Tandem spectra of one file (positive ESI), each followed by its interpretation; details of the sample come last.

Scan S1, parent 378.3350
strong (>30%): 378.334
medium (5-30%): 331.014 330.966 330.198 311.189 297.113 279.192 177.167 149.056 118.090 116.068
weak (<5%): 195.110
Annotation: Ion formula C22H45NNaO2+; adduct and structure open. This ion alone may not settle the call. RT = 419 s

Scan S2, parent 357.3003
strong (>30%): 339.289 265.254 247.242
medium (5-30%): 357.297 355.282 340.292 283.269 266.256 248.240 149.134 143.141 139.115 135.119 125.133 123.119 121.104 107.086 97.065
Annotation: C21H41O4+; most likely C21H40O4 as [M+H]+. No structure assigned. A better scan would help confirm this. Confidence 0.86. RT = 431 s.
Assigned peaks: m/z 97.065 C6H9O+; m/z 107.086 C8H11+; m/z 125.133 C9H17+; m/z 247.242 C18H31+; m/z 265.254 C18H33O+ (C3H8O3 lost); m/z 339.289 C21H39O3+ (H2O lost); m/z 357.297 C21H41O4+ (precursor)

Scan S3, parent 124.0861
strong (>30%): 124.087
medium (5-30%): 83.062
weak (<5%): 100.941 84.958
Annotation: Ion formula probably C6H10N3+. A better scan would help confirm this. RT = 434 s

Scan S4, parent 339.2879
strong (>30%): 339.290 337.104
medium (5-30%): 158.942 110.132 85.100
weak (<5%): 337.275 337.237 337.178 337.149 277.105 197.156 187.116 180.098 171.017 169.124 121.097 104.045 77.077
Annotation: Ion formula probably C21H39O3+. A better scan would help confirm this. RT = 445 s

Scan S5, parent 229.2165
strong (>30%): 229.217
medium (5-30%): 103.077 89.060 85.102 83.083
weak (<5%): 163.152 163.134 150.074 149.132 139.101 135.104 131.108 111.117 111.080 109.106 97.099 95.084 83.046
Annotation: Ion formula C14H29O2+; adduct and structure open. RT = 410 s

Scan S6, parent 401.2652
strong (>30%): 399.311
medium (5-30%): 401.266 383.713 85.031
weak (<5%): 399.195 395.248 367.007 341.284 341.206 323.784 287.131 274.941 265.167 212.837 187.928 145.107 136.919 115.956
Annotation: Ion formula C23H38NaO4+; adduct and structure open. This ion alone may not settle the call. Much of the strong signal is not assigned to this ion. RT = 402 s

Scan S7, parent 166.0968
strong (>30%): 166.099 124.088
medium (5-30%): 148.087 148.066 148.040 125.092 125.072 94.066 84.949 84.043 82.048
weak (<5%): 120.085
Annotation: C8H12N3O+; most likely C8H11N3O as [M+H]+. No structure assigned. A better scan would help confirm this. Confidence 0.83. RT = 466 s.
Assigned peaks: m/z 94.066 C6H8N+ (C2H4N2O lost); m/z 124.088 C6H10N3+ (C2H2O lost); m/z 148.087 C8H10N3+ (H2O lost); m/z 166.099 C8H12N3O+ (precursor)

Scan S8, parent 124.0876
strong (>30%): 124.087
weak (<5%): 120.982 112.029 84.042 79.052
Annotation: Ion formula probably C6H10N3+. RT = 403 s

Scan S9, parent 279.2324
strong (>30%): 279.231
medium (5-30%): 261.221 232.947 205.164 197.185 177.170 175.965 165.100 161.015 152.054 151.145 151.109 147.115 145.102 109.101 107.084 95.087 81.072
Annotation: Ion formula C18H31O2+; adduct and structure open. RT = 407 s

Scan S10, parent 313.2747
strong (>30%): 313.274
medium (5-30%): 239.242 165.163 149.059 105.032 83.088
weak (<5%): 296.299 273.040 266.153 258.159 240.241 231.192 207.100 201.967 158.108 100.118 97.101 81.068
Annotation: Ion formula probably C19H37O3+. A better scan would help confirm this. RT = 417 s

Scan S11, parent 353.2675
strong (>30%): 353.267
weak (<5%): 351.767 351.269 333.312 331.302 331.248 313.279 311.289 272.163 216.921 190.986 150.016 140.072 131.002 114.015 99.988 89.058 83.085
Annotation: Ion formula probably C21H37O4+. A better scan would help confirm this. RT = 417 s

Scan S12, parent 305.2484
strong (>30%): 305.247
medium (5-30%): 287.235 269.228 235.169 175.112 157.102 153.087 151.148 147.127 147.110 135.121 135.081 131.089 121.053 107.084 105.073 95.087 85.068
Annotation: Ion formula C20H33O2+; adduct and structure open. RT = 426 s

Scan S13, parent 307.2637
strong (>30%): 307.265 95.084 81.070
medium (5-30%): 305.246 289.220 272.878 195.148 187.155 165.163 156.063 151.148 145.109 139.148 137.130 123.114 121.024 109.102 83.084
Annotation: Ion formula C20H35O2+; adduct and structure open. RT = 441 s

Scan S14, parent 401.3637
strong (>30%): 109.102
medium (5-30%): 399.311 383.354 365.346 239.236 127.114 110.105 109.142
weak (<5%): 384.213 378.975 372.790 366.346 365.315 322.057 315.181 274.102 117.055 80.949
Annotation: Ion formula probably C24H49O4+. This ion alone may not settle the call. Confidence 0.84. RT = 462 s.
Assigned peaks: m/z 109.102 C8H13+; m/z 239.236 C16H31O+; m/z 383.354 C24H47O3+ (H2O lost)

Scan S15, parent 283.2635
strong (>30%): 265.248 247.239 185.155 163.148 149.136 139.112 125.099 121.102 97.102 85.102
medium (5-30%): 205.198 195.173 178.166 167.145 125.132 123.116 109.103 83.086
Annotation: Ion formula C18H35O2+; adduct and structure open. RT = 455 s

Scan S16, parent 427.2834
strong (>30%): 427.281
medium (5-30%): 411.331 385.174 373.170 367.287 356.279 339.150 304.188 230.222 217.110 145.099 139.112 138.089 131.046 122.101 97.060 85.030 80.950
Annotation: Ion formula probably C25H40NaO4+. A better scan would help confirm this. RT = 411 s

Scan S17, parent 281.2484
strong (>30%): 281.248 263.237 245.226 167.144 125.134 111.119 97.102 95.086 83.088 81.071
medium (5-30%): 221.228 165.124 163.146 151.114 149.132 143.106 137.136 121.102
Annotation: C18H33O2+; most likely C18H32O2 as [M+H]+. No structure assigned. Class: Fatty Acyls. Confidence 0.81. RT = 431 s.
Assigned peaks: m/z 81.071 C6H9+; m/z 95.086 C7H11+; m/z 97.102 C7H13+; m/z 121.102 C9H13+; m/z 125.134 C9H17+; m/z 143.106 C8H15O2+; m/z 149.132 C11H17+; m/z 167.144 C11H19O+; m/z 221.228 C16H29+ (C2H4O2 lost); m/z 245.226 C18H29+ (2 H2O lost); m/z 263.237 C18H31O+ (H2O lost); m/z 281.248 C18H33O2+ (precursor)

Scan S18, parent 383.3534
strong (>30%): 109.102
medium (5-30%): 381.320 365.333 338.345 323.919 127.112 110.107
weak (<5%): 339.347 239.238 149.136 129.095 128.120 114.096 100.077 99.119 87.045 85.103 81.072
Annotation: C24H47O3+; most likely C24H46O3 as [M+H]+. No structure assigned. Confidence 0.86. RT = 461 s.
Assigned peaks: m/z 109.102 C8H13+; m/z 127.112 C8H15O+; m/z 239.238 C16H31O+

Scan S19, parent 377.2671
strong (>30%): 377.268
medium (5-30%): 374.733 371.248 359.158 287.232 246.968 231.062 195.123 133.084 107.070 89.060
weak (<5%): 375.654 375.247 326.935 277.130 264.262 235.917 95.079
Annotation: Ion formula probably C23H37O4+. A better scan would help confirm this. RT = 404 s

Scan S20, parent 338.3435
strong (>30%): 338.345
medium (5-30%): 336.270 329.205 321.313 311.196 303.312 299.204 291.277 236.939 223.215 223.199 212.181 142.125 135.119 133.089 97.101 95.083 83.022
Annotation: Ion formula probably C22H44NO+. RT = 419 s

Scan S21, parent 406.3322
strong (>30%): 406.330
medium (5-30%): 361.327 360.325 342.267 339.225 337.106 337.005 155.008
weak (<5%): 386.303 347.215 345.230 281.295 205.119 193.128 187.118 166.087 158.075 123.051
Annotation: Ion formula probably C25H44NO3+. RT = 455 s

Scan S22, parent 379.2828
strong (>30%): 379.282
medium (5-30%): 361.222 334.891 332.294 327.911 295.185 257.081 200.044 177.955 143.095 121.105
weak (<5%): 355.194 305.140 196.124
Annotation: Ion formula probably C23H39O4+. A better scan would help confirm this. RT = 425 s

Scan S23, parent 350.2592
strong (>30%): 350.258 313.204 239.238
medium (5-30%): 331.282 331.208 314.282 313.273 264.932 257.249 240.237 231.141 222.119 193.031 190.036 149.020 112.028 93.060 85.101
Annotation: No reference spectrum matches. Formula: undetermined. Losses from the precursor: HCl to 314.282. Fragments with one fitting formula: 85.101 C6H13+. RT = 423 s

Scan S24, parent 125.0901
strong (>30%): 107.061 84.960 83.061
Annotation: Ion formula probably C6H10N3+. The selected precursor is its M+1 isotope peak. Confidence 0.69. RT = 443 s

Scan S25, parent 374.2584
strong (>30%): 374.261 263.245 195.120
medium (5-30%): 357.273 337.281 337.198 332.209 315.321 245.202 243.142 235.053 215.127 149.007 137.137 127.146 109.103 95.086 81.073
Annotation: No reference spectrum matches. Formula: undetermined. Losses from the precursor: C3H6 to 332.209. Fragments with one fitting formula: 95.086 C7H11+. RT = 405 s

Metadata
Source: Homo sapiens
Acquired on: impact
Clinical group: healthy
Time: day 0
Extract: ethanol-water (9:1)
Material: feces
Method: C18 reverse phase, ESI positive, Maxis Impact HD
Title: Malawi Legume Study
